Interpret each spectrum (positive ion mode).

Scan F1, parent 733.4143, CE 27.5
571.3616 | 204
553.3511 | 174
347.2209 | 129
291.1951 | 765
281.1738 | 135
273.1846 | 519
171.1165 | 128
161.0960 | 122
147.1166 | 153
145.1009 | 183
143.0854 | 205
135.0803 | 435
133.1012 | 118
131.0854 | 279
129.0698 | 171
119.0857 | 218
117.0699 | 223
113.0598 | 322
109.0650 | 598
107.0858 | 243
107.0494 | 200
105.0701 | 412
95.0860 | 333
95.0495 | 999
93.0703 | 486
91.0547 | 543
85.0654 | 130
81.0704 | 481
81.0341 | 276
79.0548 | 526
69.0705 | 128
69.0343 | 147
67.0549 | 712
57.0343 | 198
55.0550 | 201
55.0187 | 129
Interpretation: Neutral losses: C6H10O5 to 571.3616, C6H12O6 to 553.3511. By mass alone: 171.1165 C13H15+, 147.1166 C11H15+, 145.1009 C11H13+, 143.0854 C11H11+, 135.0803 C9H11O+, 133.1012 C10H13+, 131.0854 C10H11+, 129.0698 C10H9+, 119.0857 C9H11+, 117.0699 C9H9+, 113.0598 C6H9O2+, 109.0650 C7H9O+, 107.0858 C8H11+, 107.0494 C7H7O+, 105.0701 C8H9+, 95.0860 C7H11+, 95.0495 C6H7O+, 93.0703 C7H9+, 91.0547 C7H7+, 85.0654 C5H9O+, 81.0704 C6H9+, 81.0341 C5H5O+, 79.0548 C6H7+, 69.0705 C5H9+. Commonly read as 91.0547 (benzyl or tropylium), though other structures fit.

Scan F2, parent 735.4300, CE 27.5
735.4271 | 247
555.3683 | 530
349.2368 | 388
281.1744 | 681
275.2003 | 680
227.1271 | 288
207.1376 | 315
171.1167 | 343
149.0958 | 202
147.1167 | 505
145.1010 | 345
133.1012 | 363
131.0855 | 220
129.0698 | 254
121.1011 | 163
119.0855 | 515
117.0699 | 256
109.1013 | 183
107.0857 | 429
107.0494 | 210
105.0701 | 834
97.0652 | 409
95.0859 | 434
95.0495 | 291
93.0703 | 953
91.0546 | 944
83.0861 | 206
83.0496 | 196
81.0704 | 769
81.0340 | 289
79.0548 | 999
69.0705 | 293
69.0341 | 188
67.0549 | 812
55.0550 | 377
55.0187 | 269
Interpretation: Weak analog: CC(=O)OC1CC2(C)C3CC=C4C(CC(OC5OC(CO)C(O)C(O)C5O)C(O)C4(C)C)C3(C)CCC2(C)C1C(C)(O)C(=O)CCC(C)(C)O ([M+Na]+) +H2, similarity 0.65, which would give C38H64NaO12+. Ranked ion formulas (unconfirmed): C40H63O12+, score 0.47. Neutral losses: C6H12O6 to 555.3683. By mass alone: 171.1167 C13H15+, 149.0958 C10H13O+, 147.1167 C11H15+, 145.1010 C11H13+, 133.1012 C10H13+, 131.0855 C10H11+, 129.0698 C10H9+, 121.1011 C9H13+, 119.0855 C9H11+, 117.0699 C9H9+, 109.1013 C8H13+, 107.0857 C8H11+, 107.0494 C7H7O+, 105.0701 C8H9+, 97.0652 C6H9O+, 95.0859 C7H11+, 95.0495 C6H7O+, 93.0703 C7H9+, 91.0546 C7H7+, 83.0861 C6H11+, 83.0496 C5H7O+, 81.0704 C6H9+, 81.0340 C5H5O+, 79.0548 C6H7+, 69.0705 C5H9+. Commonly read as 91.0546 (benzyl or tropylium), though other structures fit.

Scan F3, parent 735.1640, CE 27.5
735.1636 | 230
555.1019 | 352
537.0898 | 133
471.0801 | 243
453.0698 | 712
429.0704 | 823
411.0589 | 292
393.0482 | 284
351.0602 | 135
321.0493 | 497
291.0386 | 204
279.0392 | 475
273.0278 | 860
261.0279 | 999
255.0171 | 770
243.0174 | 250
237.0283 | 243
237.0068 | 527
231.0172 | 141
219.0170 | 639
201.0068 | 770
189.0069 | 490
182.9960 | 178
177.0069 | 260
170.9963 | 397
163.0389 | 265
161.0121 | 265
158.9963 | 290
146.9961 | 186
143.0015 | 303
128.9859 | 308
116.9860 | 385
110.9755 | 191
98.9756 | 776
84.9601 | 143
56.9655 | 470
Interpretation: Neutral losses: C6H12O6 to 555.1019, C12H20O10 to 411.0589.

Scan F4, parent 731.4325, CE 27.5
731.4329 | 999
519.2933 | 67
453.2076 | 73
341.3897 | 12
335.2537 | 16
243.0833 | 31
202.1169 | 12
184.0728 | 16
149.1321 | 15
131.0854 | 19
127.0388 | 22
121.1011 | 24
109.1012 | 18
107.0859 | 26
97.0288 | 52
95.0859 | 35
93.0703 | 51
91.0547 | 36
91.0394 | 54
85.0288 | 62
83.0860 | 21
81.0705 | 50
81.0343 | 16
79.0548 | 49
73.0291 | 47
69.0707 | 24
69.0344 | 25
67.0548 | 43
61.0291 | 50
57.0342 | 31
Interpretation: Likely formula C39H64O11 ([M+Na]+, ion C39H64NaO11+).
Peak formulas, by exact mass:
  57.0342 = C3H5O+
  61.0291 = C2H5O2+
  67.0548 = C5H7+
  69.0344 = C4H5O+
  69.0707 = C5H9+
  73.0291 = C3H5O2+
  79.0548 = C6H7+
  81.0343 = C5H5O+
  81.0705 = C6H9+
  83.0860 = C6H11+
  85.0288 = C4H5O2+
  91.0394 = C3H7O3+
  91.0547 = C7H7+
  93.0703 = C7H9+
  95.0859 = C7H11+
  97.0288 = C5H5O2+
  107.0859 = C8H11+
  109.1012 = C8H13+
  121.1011 = C9H13+
  127.0388 = C6H7O3+
  131.0854 = C10H11+
  149.1321 = C11H17+
  184.0728 = C9H12O4+•
  243.0833 = C9H16NaO6+
  453.2076 = C21H34NaO9+
  731.4329 = C39H64NaO11+ precursor

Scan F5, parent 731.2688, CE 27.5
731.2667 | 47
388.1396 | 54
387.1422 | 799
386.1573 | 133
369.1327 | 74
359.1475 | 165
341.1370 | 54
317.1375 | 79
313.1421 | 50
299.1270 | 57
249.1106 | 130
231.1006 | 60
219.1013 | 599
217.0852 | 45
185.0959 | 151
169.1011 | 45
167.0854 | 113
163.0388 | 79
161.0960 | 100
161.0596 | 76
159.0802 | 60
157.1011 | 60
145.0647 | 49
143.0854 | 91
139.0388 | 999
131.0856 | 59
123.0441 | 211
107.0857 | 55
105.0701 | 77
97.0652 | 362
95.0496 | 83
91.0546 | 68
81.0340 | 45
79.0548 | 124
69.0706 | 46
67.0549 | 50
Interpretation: Ranked ion formulas (unconfirmed): C40H43O13+, score 0.70; C28H47N2O20+, score 0.13. If right, neutral C40H42O13, [M+H]+. If C40H43O13+: peaks explained: 387.1422 C21H23O7+, 369.1327 C21H21O6+, 359.1475 C20H23O6+, 341.1370 C20H21O5+, 317.1375 C18H21O5+, 313.1421 C19H21O4+, 299.1270 C18H19O4+, 231.1006 C14H15O3+, 219.1013 C13H15O3+, 217.0852 C13H13O3+, 185.0959 C13H13O+, 169.1011 C13H13+, 167.0854 C13H11+, 163.0388 C9H7O3+, 161.0960 C11H13O+, 161.0596 C10H9O2+, 159.0802 C11H11O+, 157.1011 C12H13+, 145.0647 C10H9O+, 143.0854 C11H11+, 139.0388 C7H7O3+, 131.0856 C10H11+, 123.0441 C7H7O2+, 107.0857 C8H11+, 105.0701 C8H9+, 97.0652 C6H9O+, 95.0496 C6H7O+, 91.0546 C7H7+, 81.0340 C5H5O+, 79.0548 C6H7+, 69.0706 C5H9+, 67.0549 C5H7+.

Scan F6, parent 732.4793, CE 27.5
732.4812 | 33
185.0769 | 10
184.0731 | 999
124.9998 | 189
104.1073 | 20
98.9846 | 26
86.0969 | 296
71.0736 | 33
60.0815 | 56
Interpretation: Ranked ion formulas (unconfirmed): C38H71NO10P+, score 0.73. If right, neutral C38H70NO10P, [M+H]+. If C38H71NO10P+: main product ions: 184.0731 C5H15NO4P+, 124.9998 C2H6O4P+, 86.0969 C5H12N+, 60.0815 C3H10N+.

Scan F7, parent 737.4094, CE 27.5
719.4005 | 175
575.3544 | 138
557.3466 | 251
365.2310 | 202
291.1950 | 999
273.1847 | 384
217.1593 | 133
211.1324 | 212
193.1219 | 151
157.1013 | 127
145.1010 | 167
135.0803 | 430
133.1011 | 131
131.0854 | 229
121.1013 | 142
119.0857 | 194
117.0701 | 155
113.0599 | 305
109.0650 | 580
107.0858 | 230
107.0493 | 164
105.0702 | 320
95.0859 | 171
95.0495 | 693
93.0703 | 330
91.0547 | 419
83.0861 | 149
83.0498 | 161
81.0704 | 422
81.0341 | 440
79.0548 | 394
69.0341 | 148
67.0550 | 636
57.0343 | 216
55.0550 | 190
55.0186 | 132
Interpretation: Tentative composition C39H61O13+.
Peak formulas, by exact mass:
  55.0186 = C3H3O+
  55.0550 = C4H7+
  57.0343 = C3H5O+
  67.0550 = C5H7+
  69.0341 = C4H5O+
  79.0548 = C6H7+
  81.0341 = C5H5O+
  81.0704 = C6H9+
  83.0498 = C5H7O+
  83.0861 = C6H11+
  91.0547 = C7H7+
  93.0703 = C7H9+
  95.0495 = C6H7O+
  95.0859 = C7H11+
  105.0702 = C8H9+
  107.0493 = C7H7O+
  107.0858 = C8H11+
  109.0650 = C7H9O+
  113.0599 = C6H9O2+
  117.0701 = C9H9+
  119.0857 = C9H11+
  121.1013 = C9H13+
  131.0854 = C10H11+
  133.1011 = C10H13+
  135.0803 = C9H11O+
  145.1010 = C11H13+
  157.1013 = C12H13+
  193.1219 = C12H17O2+
  211.1324 = C12H19O3+
  217.1593 = C15H21O+
  273.1847 = C18H25O2+
  291.1950 = C18H27O3+
  365.2310 = C21H33O5+
  557.3466 = C33H49O7+
  719.4005 = C39H59O12+

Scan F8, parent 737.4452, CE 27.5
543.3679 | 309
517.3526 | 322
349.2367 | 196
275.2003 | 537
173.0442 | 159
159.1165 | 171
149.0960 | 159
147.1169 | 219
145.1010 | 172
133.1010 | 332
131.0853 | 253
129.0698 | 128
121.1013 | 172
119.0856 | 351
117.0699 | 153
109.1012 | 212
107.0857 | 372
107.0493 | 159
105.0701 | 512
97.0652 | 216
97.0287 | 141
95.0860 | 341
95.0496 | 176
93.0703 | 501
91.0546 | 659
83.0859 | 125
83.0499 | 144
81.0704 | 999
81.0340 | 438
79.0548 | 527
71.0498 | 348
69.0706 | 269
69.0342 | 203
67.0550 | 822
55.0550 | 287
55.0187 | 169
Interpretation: Likely formula C40H64O12 ([M+H]+, ion C40H65O12+).
Peak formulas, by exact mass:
  55.0187 = C3H3O+
  55.0550 = C4H7+
  67.0550 = C5H7+
  69.0342 = C4H5O+
  69.0706 = C5H9+
  71.0498 = C4H7O+
  79.0548 = C6H7+
  81.0340 = C5H5O+
  81.0704 = C6H9+
  83.0499 = C5H7O+
  83.0859 = C6H11+
  91.0546 = C7H7+
  93.0703 = C7H9+
  95.0496 = C6H7O+
  95.0860 = C7H11+
  97.0287 = C5H5O2+
  97.0652 = C6H9O+
  105.0701 = C8H9+
  107.0493 = C7H7O+
  107.0857 = C8H11+
  109.1012 = C8H13+
  117.0699 = C9H9+
  119.0856 = C9H11+
  121.1013 = C9H13+
  129.0698 = C10H9+
  131.0853 = C10H11+
  133.1010 = C10H13+
  145.1010 = C11H13+
  147.1169 = C11H15+
  149.0960 = C10H13O+
  159.1165 = C12H15+
  173.0442 = C7H9O5+
  275.2003 = C18H27O2+
  349.2367 = C21H33O4+
  517.3526 = C31H49O6+
  543.3679 = C33H51O6+

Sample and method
Species named by the depositors: Dioscorea bulbifera
Mass spectrometer: Q Exactive
Title: Reference metabolome of Dioscorea bulbifera, several tissues, redundant spectra removed
